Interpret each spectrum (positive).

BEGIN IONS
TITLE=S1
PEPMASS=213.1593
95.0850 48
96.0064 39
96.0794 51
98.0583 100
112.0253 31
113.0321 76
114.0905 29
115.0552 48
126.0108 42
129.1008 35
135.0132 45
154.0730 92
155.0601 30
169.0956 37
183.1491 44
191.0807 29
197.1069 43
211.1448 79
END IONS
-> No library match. Tentative formulas, best first: C11H21N2O2+, score 0.25. Neutral losses: CH2O to 183.1491. Small ions: 113.0321 C4H5N2O2+. Retention time: 5.4 min.

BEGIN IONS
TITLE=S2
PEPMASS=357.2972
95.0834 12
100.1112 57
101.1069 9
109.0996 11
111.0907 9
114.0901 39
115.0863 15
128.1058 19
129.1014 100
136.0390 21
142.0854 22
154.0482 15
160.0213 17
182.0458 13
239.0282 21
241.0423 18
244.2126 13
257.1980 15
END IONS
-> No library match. Formula: undetermined. Small ions: 115.0863 C5H11N2O+, 101.1069 C5H13N2+, 100.1112 C6H14N+. Retention time: 5.6 min.

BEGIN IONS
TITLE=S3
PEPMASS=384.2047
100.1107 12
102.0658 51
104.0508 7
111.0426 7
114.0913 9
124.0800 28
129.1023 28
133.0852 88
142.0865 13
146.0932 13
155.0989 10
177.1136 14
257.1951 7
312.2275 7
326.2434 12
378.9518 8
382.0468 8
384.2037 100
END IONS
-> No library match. Formula: undetermined. Small ions: 100.1107 C6H14N+. Retention time: 5.5 min.

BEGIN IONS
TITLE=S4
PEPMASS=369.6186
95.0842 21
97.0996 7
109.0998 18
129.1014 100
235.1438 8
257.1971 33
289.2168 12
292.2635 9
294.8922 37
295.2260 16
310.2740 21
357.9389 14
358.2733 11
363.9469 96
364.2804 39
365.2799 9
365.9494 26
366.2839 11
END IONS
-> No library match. Formula: undetermined. Small ions: 97.0996 C7H13+. Retention time: 5.6 min.

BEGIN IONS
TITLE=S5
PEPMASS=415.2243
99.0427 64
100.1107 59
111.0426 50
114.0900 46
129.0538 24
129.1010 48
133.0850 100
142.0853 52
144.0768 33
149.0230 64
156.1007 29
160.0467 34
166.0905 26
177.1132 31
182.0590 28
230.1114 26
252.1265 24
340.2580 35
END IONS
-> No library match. Tentative formulas, best first: C20H35N2O5S+, score 0.14. Small ions: 100.1107 C6H14N+. Retention time: 5.5 min.

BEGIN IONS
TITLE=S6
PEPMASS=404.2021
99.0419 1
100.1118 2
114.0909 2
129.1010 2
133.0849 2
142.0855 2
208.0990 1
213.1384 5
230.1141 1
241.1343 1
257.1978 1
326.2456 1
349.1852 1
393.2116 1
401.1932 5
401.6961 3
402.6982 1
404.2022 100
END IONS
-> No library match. Formula: undetermined. Small ions: 100.1118 C6H14N+. Retention time: 5.4 min.

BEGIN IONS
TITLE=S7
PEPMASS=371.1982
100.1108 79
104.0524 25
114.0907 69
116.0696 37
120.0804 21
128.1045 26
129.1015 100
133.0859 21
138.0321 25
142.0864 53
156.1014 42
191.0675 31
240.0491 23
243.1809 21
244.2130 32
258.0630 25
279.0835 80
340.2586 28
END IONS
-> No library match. Formula: undetermined. Small ions: 116.0696 C5H10NO2+, 100.1108 C6H14N+. Retention time: 5.3 min.

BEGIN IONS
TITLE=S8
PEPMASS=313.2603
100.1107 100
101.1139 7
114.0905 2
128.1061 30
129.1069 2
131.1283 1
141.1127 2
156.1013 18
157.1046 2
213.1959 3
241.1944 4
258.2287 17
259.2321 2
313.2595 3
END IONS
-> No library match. Tentative formulas, best first: C21H33N2+, score 0.17. Small ions: 100.1107 C6H14N+. Retention time: 5.6 min.

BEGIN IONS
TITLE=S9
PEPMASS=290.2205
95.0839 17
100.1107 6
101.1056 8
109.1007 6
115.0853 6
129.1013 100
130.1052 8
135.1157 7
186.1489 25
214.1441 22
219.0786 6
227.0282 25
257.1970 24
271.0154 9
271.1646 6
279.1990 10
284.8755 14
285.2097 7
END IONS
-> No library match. Tentative formulas, best first: C17H28N3O+, score 0.22. Small ions: 115.0853 C5H11N2O+, 101.1056 C5H13N2+, 100.1107 C6H14N+. Retention time: 5.5 min.

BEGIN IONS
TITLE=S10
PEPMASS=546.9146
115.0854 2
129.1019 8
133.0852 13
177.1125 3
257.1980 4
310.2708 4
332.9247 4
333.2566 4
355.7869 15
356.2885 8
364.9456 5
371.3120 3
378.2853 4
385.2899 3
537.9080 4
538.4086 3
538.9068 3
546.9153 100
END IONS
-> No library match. Formula: undetermined. Small ions: 115.0854 C5H11N2O+. Retention time: 5.7 min.

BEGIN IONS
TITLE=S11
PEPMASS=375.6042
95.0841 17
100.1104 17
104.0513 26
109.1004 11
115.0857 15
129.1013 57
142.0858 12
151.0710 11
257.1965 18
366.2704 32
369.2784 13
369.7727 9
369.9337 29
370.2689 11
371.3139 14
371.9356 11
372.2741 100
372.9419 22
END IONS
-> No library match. Formula: undetermined. Small ions: 115.0857 C5H11N2O+, 100.1104 C6H14N+. Retention time: 5.5 min.

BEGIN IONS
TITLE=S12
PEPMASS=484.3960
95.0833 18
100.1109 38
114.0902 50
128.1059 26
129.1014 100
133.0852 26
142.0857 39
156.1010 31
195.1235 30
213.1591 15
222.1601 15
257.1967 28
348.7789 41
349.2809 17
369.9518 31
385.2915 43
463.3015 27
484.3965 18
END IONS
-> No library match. Formula: undetermined. Small ions: 100.1109 C6H14N+. Retention time: 5.6 min.

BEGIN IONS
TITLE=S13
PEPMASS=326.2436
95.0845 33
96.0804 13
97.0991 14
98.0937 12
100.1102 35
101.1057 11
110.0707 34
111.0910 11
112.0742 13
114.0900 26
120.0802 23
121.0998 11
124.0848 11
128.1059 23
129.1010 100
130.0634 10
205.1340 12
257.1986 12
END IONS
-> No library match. Tentative formulas, best first: C17H32N3O3+, score 0.10. Small ions: 101.1057 C5H13N2+, 100.1102 C6H14N+, 97.0991 C7H13+. Retention time: 5.6 min.

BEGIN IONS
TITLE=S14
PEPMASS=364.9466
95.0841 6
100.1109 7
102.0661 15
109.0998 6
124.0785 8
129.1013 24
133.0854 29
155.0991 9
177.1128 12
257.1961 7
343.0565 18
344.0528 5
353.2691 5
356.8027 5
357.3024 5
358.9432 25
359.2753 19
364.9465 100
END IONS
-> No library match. Formula: undetermined. Small ions: 100.1109 C6H14N+. Retention time: 5.5 min.

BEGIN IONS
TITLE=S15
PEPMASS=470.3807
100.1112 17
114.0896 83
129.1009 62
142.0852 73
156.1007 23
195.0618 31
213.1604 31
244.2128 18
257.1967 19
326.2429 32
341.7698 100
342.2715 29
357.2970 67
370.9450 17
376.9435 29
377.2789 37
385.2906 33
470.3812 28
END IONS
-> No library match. Formula: undetermined. Small ions: 100.1112 C6H14N+. Retention time: 5.4 min.

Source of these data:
Species: Photorhabdus or Xenorhabdus
Mass spectrometer: impact
Preparation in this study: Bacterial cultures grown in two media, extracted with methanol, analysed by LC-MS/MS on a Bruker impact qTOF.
Material: bacterial culture extract
Method: Bruker impact qTOF LC-MS/MS
Extract: methanol
Title: PhotoXeno Thai screen
